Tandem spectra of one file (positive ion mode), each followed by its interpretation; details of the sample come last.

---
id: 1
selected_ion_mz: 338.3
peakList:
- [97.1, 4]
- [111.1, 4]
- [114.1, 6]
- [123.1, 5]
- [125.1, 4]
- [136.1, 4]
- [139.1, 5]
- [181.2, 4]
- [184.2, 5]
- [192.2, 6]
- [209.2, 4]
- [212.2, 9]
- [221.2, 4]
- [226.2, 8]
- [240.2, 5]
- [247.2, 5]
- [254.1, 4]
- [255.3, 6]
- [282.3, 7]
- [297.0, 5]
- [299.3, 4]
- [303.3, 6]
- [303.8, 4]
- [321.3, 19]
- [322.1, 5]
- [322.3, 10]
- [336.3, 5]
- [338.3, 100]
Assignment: Best ion formula, uncertain: C22H44NO+. RT = 9.1 min

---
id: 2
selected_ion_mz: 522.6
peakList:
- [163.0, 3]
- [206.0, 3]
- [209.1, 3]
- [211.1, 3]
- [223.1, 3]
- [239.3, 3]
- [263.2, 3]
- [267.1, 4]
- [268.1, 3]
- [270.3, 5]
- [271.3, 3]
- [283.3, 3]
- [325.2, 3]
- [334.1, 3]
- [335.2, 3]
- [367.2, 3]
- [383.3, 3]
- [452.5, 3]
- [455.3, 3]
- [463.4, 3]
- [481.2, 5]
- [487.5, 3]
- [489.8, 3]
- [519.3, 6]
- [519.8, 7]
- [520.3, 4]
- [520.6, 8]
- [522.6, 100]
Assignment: Best ion formula, uncertain: C36H76N+. RT = 8.5 min

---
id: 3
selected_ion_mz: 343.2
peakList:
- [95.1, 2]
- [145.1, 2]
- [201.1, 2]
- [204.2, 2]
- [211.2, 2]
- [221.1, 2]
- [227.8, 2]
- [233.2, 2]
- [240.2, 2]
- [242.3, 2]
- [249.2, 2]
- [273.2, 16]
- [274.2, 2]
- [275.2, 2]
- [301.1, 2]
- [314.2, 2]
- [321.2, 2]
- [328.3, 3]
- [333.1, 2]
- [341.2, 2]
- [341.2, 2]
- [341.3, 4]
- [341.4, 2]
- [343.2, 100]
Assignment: Best ion formula, uncertain: C22H31O3+. This scan alone may not settle the call. RT = 7.9 min

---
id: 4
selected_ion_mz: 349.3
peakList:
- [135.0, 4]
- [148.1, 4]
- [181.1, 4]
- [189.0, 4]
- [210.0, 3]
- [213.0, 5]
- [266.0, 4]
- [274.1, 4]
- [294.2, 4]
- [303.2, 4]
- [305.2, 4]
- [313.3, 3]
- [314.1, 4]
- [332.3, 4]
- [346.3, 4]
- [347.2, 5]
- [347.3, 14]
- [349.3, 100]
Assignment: Best ion formula, uncertain: C22H37O3+. This scan alone may not settle the call. RT = 8.2 min

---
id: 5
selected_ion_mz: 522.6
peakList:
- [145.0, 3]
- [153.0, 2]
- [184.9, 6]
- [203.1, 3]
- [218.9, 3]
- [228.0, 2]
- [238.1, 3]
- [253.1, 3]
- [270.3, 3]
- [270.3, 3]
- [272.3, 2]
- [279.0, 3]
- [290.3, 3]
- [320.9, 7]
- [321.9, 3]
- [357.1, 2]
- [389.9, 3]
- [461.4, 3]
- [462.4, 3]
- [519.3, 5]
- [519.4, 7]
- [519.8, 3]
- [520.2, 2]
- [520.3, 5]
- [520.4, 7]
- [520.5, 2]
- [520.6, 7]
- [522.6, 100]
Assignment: Best ion formula, uncertain: C36H76N+. RT = 8.9 min

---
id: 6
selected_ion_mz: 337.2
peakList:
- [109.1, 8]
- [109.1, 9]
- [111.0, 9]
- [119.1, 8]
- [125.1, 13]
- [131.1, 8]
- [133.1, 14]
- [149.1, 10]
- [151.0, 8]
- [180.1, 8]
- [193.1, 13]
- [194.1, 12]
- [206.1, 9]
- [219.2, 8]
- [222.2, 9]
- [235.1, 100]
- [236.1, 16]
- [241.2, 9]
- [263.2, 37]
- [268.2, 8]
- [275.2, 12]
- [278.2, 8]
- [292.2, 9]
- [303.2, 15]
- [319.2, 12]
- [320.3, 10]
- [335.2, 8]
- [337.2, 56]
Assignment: Best ion formula, uncertain: C20H33O4+. RT = 7.8 min

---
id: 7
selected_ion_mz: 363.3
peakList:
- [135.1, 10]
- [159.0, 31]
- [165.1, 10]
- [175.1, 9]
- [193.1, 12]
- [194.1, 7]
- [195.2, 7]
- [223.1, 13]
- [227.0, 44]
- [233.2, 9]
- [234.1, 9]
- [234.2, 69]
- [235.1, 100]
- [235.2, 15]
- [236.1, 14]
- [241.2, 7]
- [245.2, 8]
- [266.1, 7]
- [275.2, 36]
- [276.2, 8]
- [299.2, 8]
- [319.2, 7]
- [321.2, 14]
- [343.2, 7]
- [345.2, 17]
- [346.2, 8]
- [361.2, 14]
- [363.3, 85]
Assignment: Likely formula C20H36O4 ([M+Na]+, ion C20H36NaO4+). This scan alone may not settle the call. RT = 8.0 min

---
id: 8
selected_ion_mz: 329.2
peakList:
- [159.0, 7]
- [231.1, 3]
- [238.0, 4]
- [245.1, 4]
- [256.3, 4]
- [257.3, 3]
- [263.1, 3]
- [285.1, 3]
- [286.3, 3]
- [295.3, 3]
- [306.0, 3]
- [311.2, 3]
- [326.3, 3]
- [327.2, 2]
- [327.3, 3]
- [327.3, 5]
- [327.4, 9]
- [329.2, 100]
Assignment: Best ion formula, uncertain: C20H34NaO2+. Another ion of the same compound would help confirm this. RT = 8.8 min

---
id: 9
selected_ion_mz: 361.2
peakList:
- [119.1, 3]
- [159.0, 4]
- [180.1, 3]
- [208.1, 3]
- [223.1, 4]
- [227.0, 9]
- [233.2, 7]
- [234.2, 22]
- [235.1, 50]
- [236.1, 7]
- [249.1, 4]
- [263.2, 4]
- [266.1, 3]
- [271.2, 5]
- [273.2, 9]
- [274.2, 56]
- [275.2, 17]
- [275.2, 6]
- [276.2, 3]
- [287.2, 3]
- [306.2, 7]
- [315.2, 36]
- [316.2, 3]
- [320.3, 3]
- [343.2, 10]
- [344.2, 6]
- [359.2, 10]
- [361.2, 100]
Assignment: Likely formula C20H34O4 ([M+Na]+, ion C20H34NaO4+). RT = 7.8 min

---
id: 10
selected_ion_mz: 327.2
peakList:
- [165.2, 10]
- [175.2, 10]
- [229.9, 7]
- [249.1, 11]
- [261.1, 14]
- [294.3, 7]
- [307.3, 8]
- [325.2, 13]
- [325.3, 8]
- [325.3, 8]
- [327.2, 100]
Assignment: Best ion formula, uncertain: C20H32NaO2+. Another ion of the same compound would help confirm this. RT = 8.5 min

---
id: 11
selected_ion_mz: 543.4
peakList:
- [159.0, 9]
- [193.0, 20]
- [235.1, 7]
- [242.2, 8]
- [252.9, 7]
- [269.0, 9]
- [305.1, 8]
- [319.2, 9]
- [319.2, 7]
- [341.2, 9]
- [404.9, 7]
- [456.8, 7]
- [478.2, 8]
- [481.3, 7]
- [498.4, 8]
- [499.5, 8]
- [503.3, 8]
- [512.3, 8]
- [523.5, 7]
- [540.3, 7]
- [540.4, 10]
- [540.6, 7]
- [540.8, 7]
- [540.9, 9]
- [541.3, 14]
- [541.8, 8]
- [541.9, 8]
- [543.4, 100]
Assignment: Best ion formula, uncertain: C28H56NaO8+. Another ion of the same compound would help confirm this. RT = 8.7 min

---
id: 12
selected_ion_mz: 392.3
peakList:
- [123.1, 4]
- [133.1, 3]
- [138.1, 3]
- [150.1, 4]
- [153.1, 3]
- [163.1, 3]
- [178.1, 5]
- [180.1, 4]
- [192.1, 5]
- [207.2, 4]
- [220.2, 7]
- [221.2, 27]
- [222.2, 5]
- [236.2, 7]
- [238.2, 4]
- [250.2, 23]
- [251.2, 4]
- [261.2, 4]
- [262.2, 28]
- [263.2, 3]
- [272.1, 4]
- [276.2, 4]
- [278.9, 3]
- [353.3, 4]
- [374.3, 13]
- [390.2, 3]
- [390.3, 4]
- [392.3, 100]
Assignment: Best ion formula, uncertain: C24H42NO3+. RT = 7.8 min

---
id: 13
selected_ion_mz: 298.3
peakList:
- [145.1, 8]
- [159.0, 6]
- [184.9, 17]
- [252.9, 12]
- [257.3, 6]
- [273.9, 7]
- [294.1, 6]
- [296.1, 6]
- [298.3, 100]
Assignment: Best ion formula, uncertain: C19H40NO+. This scan alone may not settle the call. RT = 9.0 min

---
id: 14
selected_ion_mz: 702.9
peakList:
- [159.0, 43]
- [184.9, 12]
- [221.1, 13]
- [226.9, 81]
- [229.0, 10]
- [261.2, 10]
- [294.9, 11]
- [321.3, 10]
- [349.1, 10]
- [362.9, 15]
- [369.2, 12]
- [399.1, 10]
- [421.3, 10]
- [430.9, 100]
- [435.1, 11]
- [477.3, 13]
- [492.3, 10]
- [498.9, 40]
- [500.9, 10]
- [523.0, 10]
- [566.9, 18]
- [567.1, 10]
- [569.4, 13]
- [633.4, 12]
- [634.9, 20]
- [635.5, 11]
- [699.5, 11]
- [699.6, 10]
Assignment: Probably not a sample metabolite as such: salt cluster ion, C10H6O16F6Na9+. This scan alone may not settle the call. RT = 8.7 min

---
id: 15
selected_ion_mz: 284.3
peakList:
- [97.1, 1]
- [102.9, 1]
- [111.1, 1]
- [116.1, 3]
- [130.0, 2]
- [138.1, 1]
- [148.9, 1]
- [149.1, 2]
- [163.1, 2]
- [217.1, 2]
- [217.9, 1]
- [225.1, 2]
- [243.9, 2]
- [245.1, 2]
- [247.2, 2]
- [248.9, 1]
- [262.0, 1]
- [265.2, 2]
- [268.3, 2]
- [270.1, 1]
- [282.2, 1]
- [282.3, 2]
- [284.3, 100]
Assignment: Best ion formula, uncertain: C18H38NO+. RT = 8.6 min

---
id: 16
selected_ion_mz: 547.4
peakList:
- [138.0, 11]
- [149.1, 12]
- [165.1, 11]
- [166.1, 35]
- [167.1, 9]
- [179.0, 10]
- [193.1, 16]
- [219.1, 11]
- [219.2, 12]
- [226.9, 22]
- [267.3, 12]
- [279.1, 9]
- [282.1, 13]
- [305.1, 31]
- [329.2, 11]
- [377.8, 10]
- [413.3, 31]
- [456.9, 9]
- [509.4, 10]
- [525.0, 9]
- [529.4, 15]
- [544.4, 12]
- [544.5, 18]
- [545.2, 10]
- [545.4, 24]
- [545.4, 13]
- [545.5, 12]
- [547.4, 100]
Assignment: Best ion formula, uncertain: C33H55O6+. This scan alone may not settle the call. RT = 8.9 min

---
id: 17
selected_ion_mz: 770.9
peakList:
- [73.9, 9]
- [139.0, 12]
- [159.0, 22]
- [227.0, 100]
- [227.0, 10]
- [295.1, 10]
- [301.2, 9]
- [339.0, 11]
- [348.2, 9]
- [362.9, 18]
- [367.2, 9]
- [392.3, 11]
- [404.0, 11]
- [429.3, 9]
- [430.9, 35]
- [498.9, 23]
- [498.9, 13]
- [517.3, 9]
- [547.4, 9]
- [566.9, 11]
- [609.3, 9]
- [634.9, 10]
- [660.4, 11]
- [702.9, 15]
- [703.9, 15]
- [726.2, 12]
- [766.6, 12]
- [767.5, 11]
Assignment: Probably not a sample metabolite as such: salt cluster ion, C11H7O18F6Na10+. This scan alone may not settle the call. RT = 8.7 min

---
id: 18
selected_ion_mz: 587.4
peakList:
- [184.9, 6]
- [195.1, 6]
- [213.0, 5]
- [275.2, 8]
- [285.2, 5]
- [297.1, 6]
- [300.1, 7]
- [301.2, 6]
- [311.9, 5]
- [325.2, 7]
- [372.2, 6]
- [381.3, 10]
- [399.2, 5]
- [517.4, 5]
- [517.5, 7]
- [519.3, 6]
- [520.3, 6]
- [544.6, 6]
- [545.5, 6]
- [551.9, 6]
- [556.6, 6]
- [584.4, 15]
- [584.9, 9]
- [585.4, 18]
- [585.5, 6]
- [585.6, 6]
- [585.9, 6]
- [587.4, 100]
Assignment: Best ion formula, uncertain: C30H60NaO9+. Another ion of the same compound would help confirm this. RT = 8.7 min

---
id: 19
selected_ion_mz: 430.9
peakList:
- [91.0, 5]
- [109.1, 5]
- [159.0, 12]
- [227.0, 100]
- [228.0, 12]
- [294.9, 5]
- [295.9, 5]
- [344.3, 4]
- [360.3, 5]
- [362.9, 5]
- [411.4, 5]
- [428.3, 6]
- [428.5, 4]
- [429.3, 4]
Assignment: Reads as inorganic or metal-containing ion. RT = 9.1 min

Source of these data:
Source: Cyanobacteria
MS platform: maXis
Preparation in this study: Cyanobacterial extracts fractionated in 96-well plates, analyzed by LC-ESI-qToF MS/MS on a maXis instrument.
Sample metadata: method: LC-ESI-qToF MS/MS, maXis
Data set: Cyanobacteria
